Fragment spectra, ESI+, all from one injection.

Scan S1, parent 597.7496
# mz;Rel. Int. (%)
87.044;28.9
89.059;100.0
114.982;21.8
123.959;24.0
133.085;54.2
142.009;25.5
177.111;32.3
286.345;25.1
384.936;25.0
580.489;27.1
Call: Unknown. The spectrum may be mixed. Retention 0.7 min. Collision energy 35.

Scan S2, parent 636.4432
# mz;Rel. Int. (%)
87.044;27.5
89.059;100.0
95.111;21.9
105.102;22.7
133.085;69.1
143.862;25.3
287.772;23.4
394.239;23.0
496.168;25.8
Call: Unknown. Retention 0.6 min. Collision energy 35.

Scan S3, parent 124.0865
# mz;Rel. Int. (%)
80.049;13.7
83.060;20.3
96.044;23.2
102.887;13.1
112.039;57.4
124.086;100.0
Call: Tentative composition C6H10N3+. The spectrum may be mixed. Retention 0.8 min. Collision energy 35.

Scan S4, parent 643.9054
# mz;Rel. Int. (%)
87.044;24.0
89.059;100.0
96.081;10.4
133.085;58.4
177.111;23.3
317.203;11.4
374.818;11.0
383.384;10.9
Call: Not annotated. The spectrum may be mixed. Retention 0.7 min. Collision energy 35.

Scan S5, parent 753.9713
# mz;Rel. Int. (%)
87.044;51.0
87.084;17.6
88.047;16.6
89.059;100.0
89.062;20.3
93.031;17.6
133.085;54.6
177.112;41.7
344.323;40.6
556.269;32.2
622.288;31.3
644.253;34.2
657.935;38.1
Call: Not annotated. The spectrum may be mixed. Retention 0.7 min. Collision energy 35.

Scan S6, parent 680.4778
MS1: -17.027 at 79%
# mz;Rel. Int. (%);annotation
89.059;18.2;
133.085;13.3;
327.076;23.5;C18H16O4P+
331.755;9.7;
348.241;10.4;
361.446;10.1;
383.140;30.3;C22H24O4P+
439.202;57.3;C26H32O4P+
495.265;100.0;C30H40O4P+
524.860;10.6;
551.327;27.6;C34H48O4P+
607.388;61.6;C38H56O4P+
663.451;82.6;C42H64O4P+
Call: Tentatively Tris(2,4-di-tert-butylphenyl)phosphate, CC(C)(C)c1ccc(OP(=O)(Oc2ccc(C(C)(C)C)cc2C(C)(C)C)Oc2ccc(C(C)(C)C)cc2C(C)(C)C)c(C(C)(C)C)c1 (C42H63O4P, [M+NH4]+). Likely class: Organic phosphoric acids and derivatives. Retention 0.7 min. Collision energy 35.
Chance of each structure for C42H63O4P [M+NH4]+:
Tris(2,4-di-tert-butylphenyl)phosphate, CC(C)(C)c1ccc(OP(=O)(Oc2ccc(C(C)(C)C)cc2C(C)(C)C)Oc2ccc(C(C)(C)C)cc2C(C)(C)C)c(C(C)(C)C)c1 51%
other 49%

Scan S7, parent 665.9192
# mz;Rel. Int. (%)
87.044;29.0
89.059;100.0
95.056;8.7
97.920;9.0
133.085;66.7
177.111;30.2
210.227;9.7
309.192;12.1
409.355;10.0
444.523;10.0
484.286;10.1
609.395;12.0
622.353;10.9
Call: No confident match or formula. The spectrum may be mixed. Retention 0.8 min. Collision energy 35.

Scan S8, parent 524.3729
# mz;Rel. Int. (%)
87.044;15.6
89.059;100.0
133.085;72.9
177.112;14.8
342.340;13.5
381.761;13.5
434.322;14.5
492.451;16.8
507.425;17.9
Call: No confident match or formula. The spectrum may be mixed. Retention 0.8 min. Collision energy 35.

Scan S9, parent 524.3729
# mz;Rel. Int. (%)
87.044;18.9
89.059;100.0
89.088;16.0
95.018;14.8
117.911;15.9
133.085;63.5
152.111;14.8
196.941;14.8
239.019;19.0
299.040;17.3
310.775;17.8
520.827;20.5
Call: Not annotated. The spectrum may be mixed. Retention 0.6 min. Collision energy 35.

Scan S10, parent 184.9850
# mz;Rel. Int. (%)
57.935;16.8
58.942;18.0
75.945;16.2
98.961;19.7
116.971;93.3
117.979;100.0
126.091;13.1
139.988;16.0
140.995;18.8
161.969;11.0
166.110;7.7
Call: Likely inorganic or metal-containing ion. Retention 0.7 min. Collision energy 35.

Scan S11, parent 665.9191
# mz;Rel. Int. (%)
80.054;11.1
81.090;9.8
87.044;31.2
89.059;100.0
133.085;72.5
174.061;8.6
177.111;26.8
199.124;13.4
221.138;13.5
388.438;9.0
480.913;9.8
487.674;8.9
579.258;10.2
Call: Unassigned. The spectrum may be mixed. Retention 0.7 min. Collision energy 35.

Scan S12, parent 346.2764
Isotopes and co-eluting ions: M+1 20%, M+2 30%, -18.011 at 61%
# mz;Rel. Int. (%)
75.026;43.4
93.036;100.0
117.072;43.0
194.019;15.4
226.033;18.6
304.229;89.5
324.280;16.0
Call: Neutral losses: C3H6 to 304.229. Tentative formulas, best first: C19H40NO2S+, score 0.22. Retention 0.7 min. Collision energy 35.

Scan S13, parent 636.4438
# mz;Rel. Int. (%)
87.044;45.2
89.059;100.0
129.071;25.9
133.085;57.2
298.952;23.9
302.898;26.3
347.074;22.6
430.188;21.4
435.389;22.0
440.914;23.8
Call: Not annotated. Retention 0.7 min. Collision energy 35.

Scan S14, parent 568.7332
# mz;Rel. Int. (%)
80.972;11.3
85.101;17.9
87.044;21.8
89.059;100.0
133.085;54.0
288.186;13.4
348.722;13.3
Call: Unknown. The spectrum may be mixed. Retention 0.6 min. Collision energy 35.

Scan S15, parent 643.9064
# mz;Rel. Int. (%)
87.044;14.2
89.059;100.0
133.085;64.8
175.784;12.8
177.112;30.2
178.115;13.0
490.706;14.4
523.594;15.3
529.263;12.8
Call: Not annotated. The spectrum may be mixed. Retention 0.7 min. Collision energy 35.

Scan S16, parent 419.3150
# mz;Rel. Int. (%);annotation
71.085;52.4;C5H11+
85.101;32.9;C6H13+
124.057;15.9;
149.023;100.0;C8H5O3+
158.014;17.4;
176.843;15.5;
314.017;15.0;
347.931;16.9;
393.778;16.6;
Call: Likely Diisononyl phthalate, CC(C)CCCCCCOC(=O)c1ccccc1C(=O)OCCCCCCC(C)C or a close isomer (C26H42O4, [M+H]+). Likely class: Benzene and substituted derivatives. Retention 0.7 min. Collision energy 35.
Chance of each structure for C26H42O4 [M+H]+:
Diisononyl phthalate, CC(C)CCCCCCOC(=O)c1ccccc1C(=O)OCCCCCCC(C)C 32%
Bis(3,5,5-trimethylhexyl) phthalate, CC(CCOC(=O)c1ccccc1C(=O)OCCC(C)CC(C)(C)C)CC(C)(C)C 9%
bis(2,4-dimethylheptyl) benzene-1,2-dicarboxylate, CCCC(C)CC(C)COC(=O)c1ccccc1C(=O)OCC(C)CC(C)CCC 5%
Dinonyl phthalate, CCCCCCCCCOC(=O)c1ccccc1C(=O)OCCCCCCCCC 4%
other 50%

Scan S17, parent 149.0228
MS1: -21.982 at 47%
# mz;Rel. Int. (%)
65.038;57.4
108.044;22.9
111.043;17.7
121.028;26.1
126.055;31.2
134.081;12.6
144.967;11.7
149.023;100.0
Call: The ion is C8H5O3+. Retention 0.7 min. Collision energy 35.

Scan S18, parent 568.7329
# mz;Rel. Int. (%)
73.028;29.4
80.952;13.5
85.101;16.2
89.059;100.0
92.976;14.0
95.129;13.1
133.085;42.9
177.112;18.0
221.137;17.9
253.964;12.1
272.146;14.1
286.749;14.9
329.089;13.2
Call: No confident match or formula. The spectrum may be mixed. Retention 0.8 min. Collision energy 35.

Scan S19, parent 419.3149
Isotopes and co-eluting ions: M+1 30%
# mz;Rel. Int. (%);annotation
69.951;14.3;
71.085;63.2;C5H11+
85.101;44.3;C6H13+
98.013;14.9;
149.023;100.0;C8H5O3+
208.266;15.3;
Call: Likely formula C26H42O4 ([M+H]+, ion C26H43O4+). Likely class: Benzene and substituted derivatives. Retention 0.7 min. Collision energy 35.
Chance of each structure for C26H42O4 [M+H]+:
Diisononyl phthalate, CC(C)CCCCCCOC(=O)c1ccccc1C(=O)OCCCCCCC(C)C 30%
Bis(3,5,5-trimethylhexyl) phthalate, CC(CCOC(=O)c1ccccc1C(=O)OCCC(C)CC(C)(C)C)CC(C)(C)C 5%
bis(2,4-dimethylheptyl) benzene-1,2-dicarboxylate, CCCC(C)CC(C)COC(=O)c1ccccc1C(=O)OCC(C)CC(C)CCC 3%
other 62%

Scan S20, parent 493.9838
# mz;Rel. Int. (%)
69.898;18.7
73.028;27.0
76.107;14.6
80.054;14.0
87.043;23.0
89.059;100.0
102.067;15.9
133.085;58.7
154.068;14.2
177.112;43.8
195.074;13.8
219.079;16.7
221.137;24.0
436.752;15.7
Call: No annotation. The spectrum may be mixed. Retention 0.6 min. Collision energy 35.

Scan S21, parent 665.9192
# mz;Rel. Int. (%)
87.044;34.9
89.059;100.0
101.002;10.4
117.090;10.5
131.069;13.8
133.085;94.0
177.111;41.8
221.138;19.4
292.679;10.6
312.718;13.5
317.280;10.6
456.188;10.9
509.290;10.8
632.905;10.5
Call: Not annotated. The spectrum may be mixed. Retention 0.6 min. Collision energy 35.

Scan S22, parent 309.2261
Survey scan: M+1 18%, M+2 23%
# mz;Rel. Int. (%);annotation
59.049;100.0;C3H7O+
154.018;27.4;
222.152;26.0;
275.908;32.0;
Call: Tentatively PPG (5), CC(O)COC(C)COC(C)COC(C)COC(C)CO (C15H32O6, [M+H]+). Retention 0.7 min. Collision energy 35.
Chance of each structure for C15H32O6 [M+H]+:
PPG (5), CC(O)COC(C)COC(C)COC(C)COC(C)CO 51%
other 49%

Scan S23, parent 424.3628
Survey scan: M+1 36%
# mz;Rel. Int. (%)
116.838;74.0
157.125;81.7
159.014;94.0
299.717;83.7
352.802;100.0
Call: The ion is C22H50NO6+. This scan alone may not settle the call. Some main peaks are unassigned, so the spectrum may be mixed. Retention 0.6 min. Collision energy 35.

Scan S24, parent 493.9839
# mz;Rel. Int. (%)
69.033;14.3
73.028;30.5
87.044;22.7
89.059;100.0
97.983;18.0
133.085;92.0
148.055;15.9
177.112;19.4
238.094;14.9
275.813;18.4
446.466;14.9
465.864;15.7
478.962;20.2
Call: Unassigned. The spectrum may be mixed. Retention 0.7 min. Collision energy 35.

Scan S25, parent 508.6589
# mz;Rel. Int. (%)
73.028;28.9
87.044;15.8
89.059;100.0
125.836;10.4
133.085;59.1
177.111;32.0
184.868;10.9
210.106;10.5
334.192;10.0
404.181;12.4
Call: Unknown. The spectrum may be mixed. Retention 0.6 min. Collision energy 35.

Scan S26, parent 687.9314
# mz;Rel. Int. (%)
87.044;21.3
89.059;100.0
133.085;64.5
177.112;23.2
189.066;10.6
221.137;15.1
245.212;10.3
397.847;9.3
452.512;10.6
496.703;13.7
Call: No confident match or formula. The spectrum may be mixed. Retention 0.7 min. Collision energy 35.

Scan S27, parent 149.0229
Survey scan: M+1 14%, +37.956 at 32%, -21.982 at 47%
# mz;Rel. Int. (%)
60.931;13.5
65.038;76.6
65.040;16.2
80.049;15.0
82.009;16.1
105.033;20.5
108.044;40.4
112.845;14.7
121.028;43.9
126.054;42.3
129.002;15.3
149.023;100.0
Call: The ion is C8H5O3+. Retention 0.7 min. Collision energy 35.

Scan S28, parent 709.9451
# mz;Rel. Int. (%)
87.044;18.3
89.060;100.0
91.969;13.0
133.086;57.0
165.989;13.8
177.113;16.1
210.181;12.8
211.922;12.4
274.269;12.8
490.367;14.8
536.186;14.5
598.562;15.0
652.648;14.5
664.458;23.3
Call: Not annotated. The spectrum may be mixed. Retention 0.7 min. Collision energy 35.

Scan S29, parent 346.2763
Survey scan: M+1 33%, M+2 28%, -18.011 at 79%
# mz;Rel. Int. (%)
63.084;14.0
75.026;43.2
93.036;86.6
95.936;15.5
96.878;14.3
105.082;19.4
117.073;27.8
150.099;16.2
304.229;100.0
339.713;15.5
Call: Neutral losses: C3H6 to 304.229. Tentative formulas, best first: C19H40NO2S+, score 0.14. Retention 0.6 min. Collision energy 35.

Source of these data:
Sample origin: Homo sapiens
Acquired on: Obitrap ID-X Tribrid
Study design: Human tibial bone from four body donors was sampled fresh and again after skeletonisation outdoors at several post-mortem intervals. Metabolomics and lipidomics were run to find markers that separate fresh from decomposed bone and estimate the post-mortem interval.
Run details: time: 2-10 days (fresh, pre-placement); material: tibial bone; decomposition stage: Fresh; clinical group: deceased body donor; method: HILIC, positive ESI, metabolomics
Title: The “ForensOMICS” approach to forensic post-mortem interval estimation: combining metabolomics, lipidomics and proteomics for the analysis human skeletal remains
